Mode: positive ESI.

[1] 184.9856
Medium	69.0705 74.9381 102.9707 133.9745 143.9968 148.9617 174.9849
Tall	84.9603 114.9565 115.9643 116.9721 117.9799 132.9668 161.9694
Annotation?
Likely inorganic or metal-containing ion. Retention time: 0.7 min.

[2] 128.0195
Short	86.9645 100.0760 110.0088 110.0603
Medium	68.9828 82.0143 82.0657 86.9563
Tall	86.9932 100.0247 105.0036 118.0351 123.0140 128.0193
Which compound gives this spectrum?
Reads as magnesium adduct ion (MgC3H6NO3+). Retention time: 0.7 min.

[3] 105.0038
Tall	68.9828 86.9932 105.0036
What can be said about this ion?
Reads as magnesium adduct ion (MgCH5O4+). Retention time: 0.7 min.

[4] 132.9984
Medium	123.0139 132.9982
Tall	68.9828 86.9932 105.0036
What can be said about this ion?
Reads as magnesium adduct ion (MgC2H5O5+). Retention time: 0.7 min.

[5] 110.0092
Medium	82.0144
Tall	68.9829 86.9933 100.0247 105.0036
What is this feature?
Reads as magnesium adduct ion (MgC3H4NO2+). Retention time: 0.7 min.

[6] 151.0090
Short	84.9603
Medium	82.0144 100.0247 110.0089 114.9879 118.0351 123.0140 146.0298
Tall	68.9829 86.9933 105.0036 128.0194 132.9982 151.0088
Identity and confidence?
Reads as magnesium adduct ion (MgC3H6NO3Na+). Retention time: 0.7 min.

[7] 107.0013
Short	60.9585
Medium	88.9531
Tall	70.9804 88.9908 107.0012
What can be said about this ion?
Losses from the precursor: H2O to 88.9908, 2 H2O to 70.9804. Retention time: 0.7 min.

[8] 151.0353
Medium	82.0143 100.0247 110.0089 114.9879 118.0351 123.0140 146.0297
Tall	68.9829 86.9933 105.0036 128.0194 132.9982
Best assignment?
Reads as magnesium adduct ion (MgC5H7N2O2+). Retention time: 0.7 min.

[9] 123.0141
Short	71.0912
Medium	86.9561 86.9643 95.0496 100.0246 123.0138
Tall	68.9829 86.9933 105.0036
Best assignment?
Reads as magnesium adduct ion (MgCH7O5+). Retention time: 0.7 min.

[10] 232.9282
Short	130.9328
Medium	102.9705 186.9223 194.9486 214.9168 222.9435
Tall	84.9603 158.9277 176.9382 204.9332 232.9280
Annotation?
Likely inorganic or metal-containing ion. Retention time: 0.7 min.

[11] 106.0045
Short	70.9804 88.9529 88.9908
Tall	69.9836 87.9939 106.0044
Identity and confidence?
Losses from the precursor: H2O to 87.9939, 2 H2O to 69.9836. Retention time: 0.7 min.

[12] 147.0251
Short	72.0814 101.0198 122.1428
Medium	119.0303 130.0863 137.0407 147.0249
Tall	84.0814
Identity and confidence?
Losses from the precursor: CO to 119.0303. Retention time: 0.7 min.

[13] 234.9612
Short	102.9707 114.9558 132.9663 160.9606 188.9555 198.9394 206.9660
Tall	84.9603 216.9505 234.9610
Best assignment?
Likely inorganic or metal-containing ion. Retention time: 0.7 min.

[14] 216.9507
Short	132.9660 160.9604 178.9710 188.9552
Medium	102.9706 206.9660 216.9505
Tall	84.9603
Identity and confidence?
Likely inorganic or metal-containing ion. Retention time: 0.7 min.

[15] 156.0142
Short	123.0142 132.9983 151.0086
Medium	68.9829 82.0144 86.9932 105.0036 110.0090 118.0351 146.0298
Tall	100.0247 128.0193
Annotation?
Reads as magnesium adduct ion (MgC4H6NO4+). Retention time: 0.7 min.

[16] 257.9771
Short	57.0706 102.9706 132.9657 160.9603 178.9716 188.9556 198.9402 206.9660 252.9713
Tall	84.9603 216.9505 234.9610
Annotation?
Likely inorganic or metal-containing ion. Retention time: 0.7 min.

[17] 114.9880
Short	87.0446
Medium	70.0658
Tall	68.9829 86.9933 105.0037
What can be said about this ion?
Reads as magnesium adduct ion (MgC2H3O4+). Retention time: 0.7 min.

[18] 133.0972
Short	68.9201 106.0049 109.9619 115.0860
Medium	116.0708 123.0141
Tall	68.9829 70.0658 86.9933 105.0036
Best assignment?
Ion formula C5H13N2O2+; adduct and structure open. Much of the strong signal is not assigned to this ion. Retention time: 0.7 min.

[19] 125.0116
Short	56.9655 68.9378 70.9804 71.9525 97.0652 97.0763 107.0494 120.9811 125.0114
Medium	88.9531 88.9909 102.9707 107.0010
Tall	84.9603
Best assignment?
Likely inorganic or metal-containing ion. Retention time: 0.7 min.

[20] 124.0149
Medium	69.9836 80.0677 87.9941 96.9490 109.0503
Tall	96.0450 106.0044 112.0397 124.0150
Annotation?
Losses from the precursor: H2O to 106.0044, 2 H2O to 87.9941, 3 H2O to 69.9836. Retention time: 0.7 min.

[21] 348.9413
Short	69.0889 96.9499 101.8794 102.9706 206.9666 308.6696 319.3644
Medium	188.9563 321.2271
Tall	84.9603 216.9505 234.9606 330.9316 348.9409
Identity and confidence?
Likely inorganic or metal-containing ion. Retention time: 0.7 min.

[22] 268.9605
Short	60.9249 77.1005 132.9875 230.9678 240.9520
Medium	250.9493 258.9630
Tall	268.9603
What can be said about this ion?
Likely inorganic or metal-containing ion. Retention time: 0.8 min.

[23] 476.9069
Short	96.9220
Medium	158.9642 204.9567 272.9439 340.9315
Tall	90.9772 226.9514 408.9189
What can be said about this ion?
Likely inorganic or metal-containing ion. Retention time: 0.8 min.

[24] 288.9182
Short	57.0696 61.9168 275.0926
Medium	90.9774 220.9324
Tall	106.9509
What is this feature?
Likely inorganic or metal-containing ion. Retention time: 0.8 min.

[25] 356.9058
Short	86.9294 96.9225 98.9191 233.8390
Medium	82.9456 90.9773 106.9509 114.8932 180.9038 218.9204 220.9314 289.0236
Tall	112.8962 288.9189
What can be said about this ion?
Likely inorganic or metal-containing ion. Retention time: 0.8 min.

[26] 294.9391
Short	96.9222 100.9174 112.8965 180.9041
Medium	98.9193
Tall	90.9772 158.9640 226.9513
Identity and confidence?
Likely inorganic or metal-containing ion. Retention time: 0.8 min.

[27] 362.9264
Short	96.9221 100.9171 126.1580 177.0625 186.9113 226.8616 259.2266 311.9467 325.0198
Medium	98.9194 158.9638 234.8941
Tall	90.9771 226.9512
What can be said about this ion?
Likely inorganic or metal-containing ion. Retention time: 0.8 min.

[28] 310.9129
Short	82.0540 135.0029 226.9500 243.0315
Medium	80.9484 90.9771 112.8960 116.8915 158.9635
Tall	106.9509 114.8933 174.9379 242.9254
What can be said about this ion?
Likely inorganic or metal-containing ion. Retention time: 0.8 min.

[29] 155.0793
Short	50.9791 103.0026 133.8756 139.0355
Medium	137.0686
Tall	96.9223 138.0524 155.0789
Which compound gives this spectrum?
Tentative composition C5H12N2NaO2+. Retention time: 0.8 min.

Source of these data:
Species: Homo sapiens
Study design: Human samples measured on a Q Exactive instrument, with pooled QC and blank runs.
Method: Q Exactive
Study: data grenoble-08-06-2020-blabla
